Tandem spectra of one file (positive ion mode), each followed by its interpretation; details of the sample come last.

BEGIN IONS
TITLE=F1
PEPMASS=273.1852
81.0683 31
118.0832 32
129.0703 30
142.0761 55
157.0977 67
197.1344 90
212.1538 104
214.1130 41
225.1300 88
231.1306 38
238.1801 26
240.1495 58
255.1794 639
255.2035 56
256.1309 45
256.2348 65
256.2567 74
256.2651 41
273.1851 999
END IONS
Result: Ion formula C18H25O2+; adduct and structure open. It comes off at 1.2 min.

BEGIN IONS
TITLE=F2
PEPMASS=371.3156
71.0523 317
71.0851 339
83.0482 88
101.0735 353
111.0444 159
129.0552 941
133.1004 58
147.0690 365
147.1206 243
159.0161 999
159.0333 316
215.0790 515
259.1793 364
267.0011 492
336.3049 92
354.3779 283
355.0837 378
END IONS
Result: Ion formula C22H43O4+; adduct and structure open. A better scan would help confirm this. It comes off at 1.3 min.

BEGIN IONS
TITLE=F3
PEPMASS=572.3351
184.0731 696 C5H15NO4P+
239.1654 58 C14H23O3+
526.3278 46 C28H49NO6P+ (CH2O2 lost)
537.3998 35
555.4631 94
572.3320 999 C29H51NO8P+ (precursor)
END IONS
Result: Ion formula probably C29H51NO8P+. It comes off at 1.3 min.

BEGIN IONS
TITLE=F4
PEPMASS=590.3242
104.1089 30
146.9794 42
407.2636 45
531.2463 473 C27H41NaO7P+ (C3H9N lost)
573.3967 63
573.4239 60
590.3227 999 C30H50NNaO7P+ (precursor)
END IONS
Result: Likely the lipid LPC 22:6 (C30H50NO7P, [M+Na]+). Estimated probability 0.73. It comes off at 1.3 min.

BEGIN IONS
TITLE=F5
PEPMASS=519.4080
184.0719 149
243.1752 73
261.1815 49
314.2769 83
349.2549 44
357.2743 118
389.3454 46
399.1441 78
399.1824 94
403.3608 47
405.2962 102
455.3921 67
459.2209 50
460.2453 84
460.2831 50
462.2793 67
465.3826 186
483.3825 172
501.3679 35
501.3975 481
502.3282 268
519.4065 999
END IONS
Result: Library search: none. Formula: undetermined. Losses from the precursor: H2O to 501.3975, CH2O2 + H2O to 455.3921. It comes off at 1.3 min.

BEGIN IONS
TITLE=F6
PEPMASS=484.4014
101.0577 83
153.1345 81
184.0757 130
245.2278 64 C18H29+
263.2417 200
307.2705 72
337.2831 75
385.3390 81
389.3406 97 C26H45O2+ (C2H9NO3 lost)
403.3405 83 C23H47O5+ (C5H7N lost)
403.3625 696
407.3454 274
413.3273 89 C24H45O5+ (C4H9N lost)
413.3506 276
421.3795 219
423.2466 197
431.3584 999
441.2594 230
449.3625 659 C28H49O4+ (H2O + NH3 lost)
466.3768 124
467.3470 193
467.3765 711 C28H51O5+ (NH3 lost)
END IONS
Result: Ion formula probably C28H54NO5+. Estimated probability 0.87. It comes off at 1.4 min.

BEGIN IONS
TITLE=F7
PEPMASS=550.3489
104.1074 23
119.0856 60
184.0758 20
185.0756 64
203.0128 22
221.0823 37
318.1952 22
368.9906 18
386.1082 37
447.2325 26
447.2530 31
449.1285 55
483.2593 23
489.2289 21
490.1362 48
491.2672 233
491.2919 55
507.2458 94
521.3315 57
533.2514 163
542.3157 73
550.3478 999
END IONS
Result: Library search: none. Formula: undetermined. By mass alone: 119.0856 C9H11+, 104.1074 C5H14NO+. It comes off at 1.4 min.

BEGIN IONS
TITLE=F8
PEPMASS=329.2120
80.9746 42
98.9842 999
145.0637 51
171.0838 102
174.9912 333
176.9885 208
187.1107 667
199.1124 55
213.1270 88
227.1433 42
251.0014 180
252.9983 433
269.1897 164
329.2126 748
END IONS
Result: Ion C21H29O3+, likely [M+H]+ of C21H28O3; structure open. It comes off at 1.4 min.

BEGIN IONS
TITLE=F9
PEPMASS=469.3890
291.2338 142
349.1634 47
349.3483 57 C24H45O+
367.3607 104 C24H47O2+
391.3564 72 C26H47O2+ (C2H6O3 lost)
397.3512 126
405.3744 92 C27H49O2+ (CH2O2 + H2O lost)
409.3705 49 C26H49O3+ (C2H4O2 lost)
415.3590 711 C28H47O2+ (3 H2O lost)
433.3680 880 C28H49O3+ (2 H2O lost)
451.3875 92
469.3904 999 C28H53O5+ (precursor)
END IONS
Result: Ion C28H53O5+, likely [M+H]+ of C28H52O5; structure open. Estimated probability 0.86. It comes off at 1.5 min.

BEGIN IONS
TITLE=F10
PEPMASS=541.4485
104.1076 416
162.9458 92
184.0728 140 C9H12O4+•
219.1733 207 C15H23O+
281.2484 115 C18H33O2+
321.2095 133
339.2906 131 C21H39O3+
393.1632 337
457.2036 294
469.4067 105 C32H53O2+ (H8O4 lost)
470.4099 73
481.1679 141
487.4156 164 C32H55O3+ (3 H2O lost)
488.4290 72
504.2721 109
504.3455 652
505.4260 741 C32H57O4+ (2 H2O lost)
506.4310 339
511.7906 178
523.3769 62
523.4375 999 C32H59O5+ (H2O lost)
524.4399 219
END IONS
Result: Ion formula probably C32H61O6+. Estimated probability 0.51. It comes off at 1.8 min.

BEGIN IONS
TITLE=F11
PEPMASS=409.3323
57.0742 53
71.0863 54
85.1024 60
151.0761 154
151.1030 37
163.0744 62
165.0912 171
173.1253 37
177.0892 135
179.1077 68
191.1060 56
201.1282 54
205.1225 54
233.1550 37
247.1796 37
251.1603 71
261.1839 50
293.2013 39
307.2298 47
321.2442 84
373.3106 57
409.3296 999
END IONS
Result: Ion formula probably C25H45O4+. A better scan would help confirm this. It comes off at 1.9 min.

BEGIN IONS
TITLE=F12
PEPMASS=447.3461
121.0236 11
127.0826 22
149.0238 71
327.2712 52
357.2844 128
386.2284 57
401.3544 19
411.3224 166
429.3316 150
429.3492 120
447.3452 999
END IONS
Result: Ion formula probably C28H47O4+. A better scan would help confirm this. It comes off at 1.9 min.

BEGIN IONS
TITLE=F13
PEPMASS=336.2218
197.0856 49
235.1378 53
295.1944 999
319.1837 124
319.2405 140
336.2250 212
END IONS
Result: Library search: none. Candidate ion formulas, none certain: C16H34NO4S+ (71% of fragment height); C19H31ClN3+ (69% of fragment height). It comes off at 2.2 min.

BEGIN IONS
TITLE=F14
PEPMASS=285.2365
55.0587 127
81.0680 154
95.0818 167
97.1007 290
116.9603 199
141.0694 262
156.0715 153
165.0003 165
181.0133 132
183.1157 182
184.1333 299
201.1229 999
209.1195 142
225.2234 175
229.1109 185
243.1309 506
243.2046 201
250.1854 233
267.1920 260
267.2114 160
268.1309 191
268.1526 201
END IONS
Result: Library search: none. Formula: undetermined. By mass alone: 97.1007 C7H13+. It comes off at 2.2 min.

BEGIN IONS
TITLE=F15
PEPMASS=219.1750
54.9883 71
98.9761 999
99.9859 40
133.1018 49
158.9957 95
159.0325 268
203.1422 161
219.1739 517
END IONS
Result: Ion formula probably C15H23O+. This spectrum alone may not be enough to confirm it. Some main peaks are unassigned, so the spectrum may be mixed. It comes off at 2.4 min.

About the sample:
Sample origin: Homo sapiens
Study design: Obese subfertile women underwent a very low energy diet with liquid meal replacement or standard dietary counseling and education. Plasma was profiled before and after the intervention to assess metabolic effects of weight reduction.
This injection: material: plasma
Data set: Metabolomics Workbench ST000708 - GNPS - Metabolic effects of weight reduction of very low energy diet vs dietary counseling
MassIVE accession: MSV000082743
